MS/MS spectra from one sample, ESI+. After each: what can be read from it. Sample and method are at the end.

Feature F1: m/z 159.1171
**dominant (60-100%)** 159.1170 [precursor]
**minor (5-25%)** 105.0699 [C8H9+ (loss of C4H6)] 117.0699 [C9H9+ (loss of C3H6)] 128.9505 131.0856 [C10H11+ (loss of C2H4)] 135.9452 144.0939 [C11H12+•] 146.9616
**trace (0-5%)** 90.9478 95.0855 [C7H11+ (loss of C5H4)] 99.0443 114.0553 114.0912 119.0854 [C9H11+ (loss of C3H4)] 125.9610 129.0696 [C10H9+ (loss of C2H6)] 153.9558 157.1011
Interpretation: Tentative composition C12H15+. (p = 0.87). It comes off at 1.4 min.

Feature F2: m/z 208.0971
**dominant (60-100%)** 84.9598 162.0914 [C10H12NO+ (loss of CH2O2)] 190.0862 [C11H12NO2+ (loss of H2O)]
**major (25-60%)** 143.9968 172.0758 [C11H10NO+ (loss of 2 H2O)] 208.0966 [precursor]
**minor (5-25%)** 102.9702 120.9812 125.9863 144.0807 [C10H10N+ (loss of CH2O2 + H2O)] 149.0599 [C9H9O2+ (loss of C2H5NO)] 164.1068 [C10H14NO+ (loss of CO2)]
**trace (0-5%)** 119.0853 134.0961 [C9H12N+ (loss of C2H2O3)] 146.0959 [C10H12N+ (loss of CH2O3)] 147.0678 148.1213 152.9344
Interpretation: The ion is C11H14NO3+. A better scan would help confirm this. (p = 0.98). It comes off at 1.8 min.

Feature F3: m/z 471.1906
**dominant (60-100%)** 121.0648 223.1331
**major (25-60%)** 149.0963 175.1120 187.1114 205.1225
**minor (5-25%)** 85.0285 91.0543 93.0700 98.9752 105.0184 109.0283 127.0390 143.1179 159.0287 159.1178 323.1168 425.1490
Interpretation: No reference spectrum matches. Ranked ion formulas (unconfirmed): C21H32N2O8P+ (score 0.12, explains 97%). Losses from the precursor: C2H6O to 425.1490. Small ions: 149.0963 C10H13O+, 127.0390 C6H7O3+, 121.0648 C8H9O+, 105.0184 C3H5O4+, 93.0700 C7H9+, 91.0543 C7H7+, 85.0285 C4H5O2+. It comes off at 2.0 min.

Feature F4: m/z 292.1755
**dominant (60-100%)** 292.1766 [precursor]
**minor (5-25%)** 75.1035 77.9994 79.0546 [C6H7+] 91.9088 97.9186 111.9392 124.1114 [C8H14N+] 168.9734 184.1336 [C10H18NO2+] 230.1758 [C12H24NO3+ (loss of CH2O3)] 256.1536 [C13H22NO4+ (loss of 2 H2O)] 274.1656 [C13H24NO5+ (loss of H2O)] 281.0494 284.0993
Interpretation: Tentative composition C13H26NO6+. (p = 0.77). It comes off at 2.2 min.
Chance of each structure for C13H25NO6 [M+H]+: OCC1(O)CC(NC2CCCCC2O)C(O)C(O)C1O, p=11%; other, p=89%

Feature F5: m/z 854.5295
**dominant (60-100%)** 291.1949 [C18H27O3+]
**major (25-60%)** 81.0700 [C6H9+]
**minor (5-25%)** 79.0544 [C6H7+] 91.0542 [C7H7+] 93.0699 [C7H9+] 95.0857 [C7H11+] 105.0700 [C8H9+] 107.0855 [C8H11+] 109.1011 [C8H13+] 119.0855 [C9H11+] 121.1013 [C9H13+] 131.0856 [C10H11+] 133.1012 [C10H13+] 145.1011 [C11H13+] 223.1333 [C13H19O3+] 275.2003 [C18H27O2+] 365.2327 [C21H33O5+] 559.3586
Interpretation: Tentative composition C45H76NO14+. Another ion of the same compound would help confirm this. (p = 0.59). It comes off at 5.2 min.

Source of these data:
Sample origin: Cucumis melo
Mass spectrometer: Q Exactive
This injection: treatment: Bacillus FZB42; material: leaf 4
Project: bacterized plants
